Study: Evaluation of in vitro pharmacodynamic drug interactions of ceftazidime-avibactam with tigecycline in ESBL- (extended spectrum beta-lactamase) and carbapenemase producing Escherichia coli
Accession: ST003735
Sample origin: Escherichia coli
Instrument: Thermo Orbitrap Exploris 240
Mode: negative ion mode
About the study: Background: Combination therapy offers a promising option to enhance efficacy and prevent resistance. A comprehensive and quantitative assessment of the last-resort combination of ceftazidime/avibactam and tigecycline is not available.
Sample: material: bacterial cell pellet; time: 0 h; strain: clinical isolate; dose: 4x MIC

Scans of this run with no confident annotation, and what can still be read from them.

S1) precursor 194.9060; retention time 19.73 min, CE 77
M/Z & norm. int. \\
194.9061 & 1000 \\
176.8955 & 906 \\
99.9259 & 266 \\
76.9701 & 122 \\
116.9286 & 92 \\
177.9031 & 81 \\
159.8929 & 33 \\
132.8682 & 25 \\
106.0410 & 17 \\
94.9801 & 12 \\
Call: Reads as inorganic or metal-containing ion.

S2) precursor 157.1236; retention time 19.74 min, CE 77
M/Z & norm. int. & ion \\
157.1237 & 1000 & C9H17O2- precursor \\
59.0139 & 663 & C2H3O2- (loss of C7H14) \\
73.9592 & 146 &  \\
68.0273 & 144 &  \\
Call: C9H17O2-; most likely C9H18O2 as [M-H]-. No structure assigned. The spectrum may be mixed.
Candidates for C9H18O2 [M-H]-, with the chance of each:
Heptyl acetate, CCCCCCCOC(C)=O 0.28
not listed 0.72

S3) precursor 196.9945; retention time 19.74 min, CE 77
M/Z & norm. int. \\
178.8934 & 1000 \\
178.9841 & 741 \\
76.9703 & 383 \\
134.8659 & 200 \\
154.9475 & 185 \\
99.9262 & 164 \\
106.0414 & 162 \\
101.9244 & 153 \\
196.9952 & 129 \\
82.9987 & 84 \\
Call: Reads as inorganic or metal-containing ion. The spectrum may be mixed.

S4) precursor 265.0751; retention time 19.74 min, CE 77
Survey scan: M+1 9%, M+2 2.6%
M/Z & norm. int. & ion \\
59.0140 & 1000 & C2H3O2- \\
96.9603 & 476 & HO4S- (loss of C10H16O2) \\
79.9575 & 167 &  \\
125.9878 & 56 &  \\
101.9754 & 48 &  \\
Call: C10H17O6S-; most likely C10H18O6S as [M-H]-. No structure assigned. This scan alone may not settle the call.

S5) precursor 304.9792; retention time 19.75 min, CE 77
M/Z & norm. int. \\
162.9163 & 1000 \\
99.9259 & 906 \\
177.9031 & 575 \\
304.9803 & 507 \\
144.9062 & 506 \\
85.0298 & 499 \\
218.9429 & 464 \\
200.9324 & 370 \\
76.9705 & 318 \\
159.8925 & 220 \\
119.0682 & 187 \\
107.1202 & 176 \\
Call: Reads as inorganic or metal-containing ion.

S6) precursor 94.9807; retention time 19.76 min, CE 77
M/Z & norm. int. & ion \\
76.9702 & 1000 & CHO2S- (loss of H2O) \\
94.9808 & 396 & CH3O3S- precursor \\
59.9677 & 42 &  \\
63.9381 & 25 &  \\
Call: Composition CH3O3S-; not identified further. This scan alone may not settle the call.
Candidates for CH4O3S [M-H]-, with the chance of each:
Methanesulfonic acid, CS(=O)(=O)O 0.19
C=S(=O)(O)O 0.03
not listed 0.78

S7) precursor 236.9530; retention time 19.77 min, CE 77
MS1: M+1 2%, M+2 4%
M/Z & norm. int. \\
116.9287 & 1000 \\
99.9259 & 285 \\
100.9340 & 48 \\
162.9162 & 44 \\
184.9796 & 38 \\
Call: Reads as inorganic or metal-containing ion. This scan alone may not settle the call.

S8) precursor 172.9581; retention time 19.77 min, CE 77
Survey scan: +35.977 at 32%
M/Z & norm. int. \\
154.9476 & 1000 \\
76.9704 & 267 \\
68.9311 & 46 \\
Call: Reads as inorganic or metal-containing ion. This scan alone may not settle the call.

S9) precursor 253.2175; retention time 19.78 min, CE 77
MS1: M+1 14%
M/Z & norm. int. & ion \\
253.2173 & 1000 & C16H29O2- precursor \\
209.1545 & 273 & C13H21O2- (loss of C3H8) \\
51.0668 & 103 &  \\
80.8829 & 90 &  \\
Call: C16H29O2-; most likely C16H30O2 as [M-H]-. No structure assigned.

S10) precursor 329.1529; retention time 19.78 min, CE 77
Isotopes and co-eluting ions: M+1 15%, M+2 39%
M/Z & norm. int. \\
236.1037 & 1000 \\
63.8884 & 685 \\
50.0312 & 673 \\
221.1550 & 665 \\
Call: Tentative composition C17H26ClO4-.

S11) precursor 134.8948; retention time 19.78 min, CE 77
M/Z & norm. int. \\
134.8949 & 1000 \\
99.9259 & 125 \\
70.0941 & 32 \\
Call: Reads as inorganic or metal-containing ion. This scan alone may not settle the call.

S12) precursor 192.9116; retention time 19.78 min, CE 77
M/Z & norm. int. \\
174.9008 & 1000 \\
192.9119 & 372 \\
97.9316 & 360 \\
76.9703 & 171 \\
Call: Reads as inorganic or metal-containing ion. This scan alone may not settle the call.

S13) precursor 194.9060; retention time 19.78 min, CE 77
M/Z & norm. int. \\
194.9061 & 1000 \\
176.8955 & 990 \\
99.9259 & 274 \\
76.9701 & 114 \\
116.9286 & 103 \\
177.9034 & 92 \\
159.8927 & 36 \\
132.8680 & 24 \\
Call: Reads as inorganic or metal-containing ion.

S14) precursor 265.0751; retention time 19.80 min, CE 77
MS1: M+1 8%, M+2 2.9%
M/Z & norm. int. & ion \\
59.0140 & 1000 & C2H3O2- \\
96.9603 & 390 & HO4S- (loss of C10H16O2) \\
79.9576 & 117 &  \\
85.0297 & 82 & C4H5O2- (loss of C6H12O4S) \\
58.9785 & 51 &  \\
Call: Composition C10H17O6S-; not identified further. This scan alone may not settle the call.

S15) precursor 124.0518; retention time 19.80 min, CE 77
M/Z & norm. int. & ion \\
41.0146 & 1000 &  \\
124.0521 & 334 & C5H6N3O- precursor \\
82.0411 & 322 & C3H4N3- (loss of C2H2O) \\
93.0631 & 185 &  \\
50.0534 & 182 &  \\
Call: C5H6N3O-; most likely C5H7N3O as [M-H]-. No structure assigned. The spectrum may be mixed.
